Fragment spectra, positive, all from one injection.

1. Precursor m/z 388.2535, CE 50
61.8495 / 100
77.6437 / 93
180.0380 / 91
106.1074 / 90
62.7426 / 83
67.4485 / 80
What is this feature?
Best ion formula, uncertain: C16H38NO9+. This scan alone may not settle the call. Much of the strong signal is not assigned to this ion. RT 374 s.

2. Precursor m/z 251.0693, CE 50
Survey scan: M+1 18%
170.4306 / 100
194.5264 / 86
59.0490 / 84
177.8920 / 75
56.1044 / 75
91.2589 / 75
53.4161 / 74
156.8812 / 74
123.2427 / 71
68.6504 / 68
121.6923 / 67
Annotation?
Best ion formula, uncertain: C8H15N2O5S+. Much of the strong signal is not assigned to this ion. RT 374 s.

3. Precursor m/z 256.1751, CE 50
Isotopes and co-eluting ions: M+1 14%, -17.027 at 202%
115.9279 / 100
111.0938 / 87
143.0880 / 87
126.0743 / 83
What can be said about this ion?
The ion is C10H26NO6+. This ion alone may not settle the call. Much of the strong signal is not assigned to this ion. RT 374 s.

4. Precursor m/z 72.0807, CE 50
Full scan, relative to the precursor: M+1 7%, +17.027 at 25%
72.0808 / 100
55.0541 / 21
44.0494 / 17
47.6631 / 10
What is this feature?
C4H10N+; most likely C4H9N as [M+H]+. No structure assigned. RT 375 s.
Annotated peaks: 72.0808 C4H10N+ precursor; 55.0541 C4H7+ (NH3 lost); 44.0494 C2H6N+ (C2H4 lost)
Ranked candidates for C4H9N [M+H]+: Pyrrolidine, C1CCNC1, p=34%; butan-1-imine, CCCC=N, p=3%; none of these, p=63%

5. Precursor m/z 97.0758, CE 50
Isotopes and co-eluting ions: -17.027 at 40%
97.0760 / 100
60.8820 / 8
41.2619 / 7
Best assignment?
The ion is C5H9N2+. This scan alone may not settle the call. RT 375 s.

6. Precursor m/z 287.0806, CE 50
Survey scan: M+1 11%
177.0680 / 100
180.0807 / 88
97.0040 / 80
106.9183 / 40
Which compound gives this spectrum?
C9H21O6P2+; most likely C9H20O6P2 as [M+H]+. No structure assigned. This scan alone may not settle the call. RT 375 s.
Annotated peaks: 177.0680 C7H14O3P+; 97.0040 CH6O3P+
Ranked candidates for C9H20O6P2 [M+H]+: CCC1(COP(C)(=O)OC)COP(C)(=O)OC1, p=38%; none of these, p=62%

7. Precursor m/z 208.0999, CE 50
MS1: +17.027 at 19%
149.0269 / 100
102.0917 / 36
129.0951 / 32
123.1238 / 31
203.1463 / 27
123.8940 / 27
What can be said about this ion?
C8H18NO3S+; most likely C8H17NO3S as [M+H]+. No structure assigned. RT 375 s.
Annotated peaks: 149.0269 C5H9O3S+ (C3H9N lost); 102.0917 C5H12NO+

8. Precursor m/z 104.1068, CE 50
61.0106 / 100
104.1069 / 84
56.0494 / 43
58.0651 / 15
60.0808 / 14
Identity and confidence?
The ion is C5H14NO+. The spectrum may be mixed. RT 376 s.

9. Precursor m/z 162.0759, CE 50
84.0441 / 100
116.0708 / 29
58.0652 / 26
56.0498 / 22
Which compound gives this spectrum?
C6H12NO4+; most likely C6H11NO4 as [M+H]+. No structure assigned. The spectrum may be mixed. RT 376 s.
Annotated peaks: 116.0708 C5H10NO2+ (CH2O2 lost); 84.0441 C4H6NO+ (C2H6O3 lost); 58.0652 C3H8N+; 56.0498 C3H6N+
Ranked candidates for C6H11NO4 [M+H]+: Glutamic acid gamma methyl ester, COC(=O)CCC(N)C(=O)O, p=48%; methyl glutamate, COC(=O)C(N)CCC(=O)O, p=4%; 3-aminoadipic acid, NC(CCC(=O)O)CC(=O)O, p=3%; none of these, p=45%

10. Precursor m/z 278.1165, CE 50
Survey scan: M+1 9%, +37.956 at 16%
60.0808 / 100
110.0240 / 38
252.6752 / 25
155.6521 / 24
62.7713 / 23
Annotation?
Best ion formula, uncertain: C10H20N3O4S+. This scan alone may not settle the call. RT 376 s.
Annotated peaks: 110.0240 C5H4NO2+; 60.0808 C3H10N+

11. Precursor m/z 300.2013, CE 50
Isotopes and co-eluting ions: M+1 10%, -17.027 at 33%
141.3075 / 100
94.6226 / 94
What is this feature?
Best ion formula, uncertain: C12H30NO7+. This scan alone may not settle the call. Much of the strong signal is not assigned to this ion. RT 376 s.

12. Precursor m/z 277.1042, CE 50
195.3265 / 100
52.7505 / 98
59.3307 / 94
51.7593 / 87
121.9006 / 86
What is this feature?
Best ion formula, uncertain: C10H22KO6+. This ion alone may not settle the call. Much of the strong signal is not assigned to this ion. RT 377 s.

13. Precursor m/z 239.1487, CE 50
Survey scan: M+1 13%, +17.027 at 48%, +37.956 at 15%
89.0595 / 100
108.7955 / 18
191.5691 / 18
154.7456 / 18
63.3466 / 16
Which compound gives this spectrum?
Likely pentaethylene glycol, OCCOCCOCCOCCOCCO (C10H22O6, [M+H]+). This scan alone may not settle the call. RT 377 s.
Annotated peaks: 89.0595 C4H9O2+
Ranked candidates for C10H22O6 [M+H]+: pentaethylene glycol, OCCOCCOCCOCCOCCO, p=74%; none of these, p=26%

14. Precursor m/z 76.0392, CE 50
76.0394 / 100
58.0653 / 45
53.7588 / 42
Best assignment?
The ion is C2H6NO2+. This scan alone may not settle the call. RT 377 s.

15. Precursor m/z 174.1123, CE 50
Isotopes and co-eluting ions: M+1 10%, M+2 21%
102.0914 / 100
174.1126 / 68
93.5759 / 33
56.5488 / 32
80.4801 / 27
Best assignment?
C8H16NO3+; most likely C8H15NO3 as [M+H]+. No structure assigned. This scan alone may not settle the call. RT 377 s.
Annotated peaks: 174.1126 C8H16NO3+ precursor; 102.0914 C5H12NO+ (C3H4O2 lost)

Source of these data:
Organism or sample type: Homo sapiens (uninfected)
Mass spectrometer: Thermo Orbitrap Exploris 240
This injection: treatment: vehicle (DMSO); time: 8 h; health: uninfected; material: red blood cells; chromatography: HILIC; Atlantis Premier BEH Z-HILIC (100 x 2.1mm, 1.7um)
Data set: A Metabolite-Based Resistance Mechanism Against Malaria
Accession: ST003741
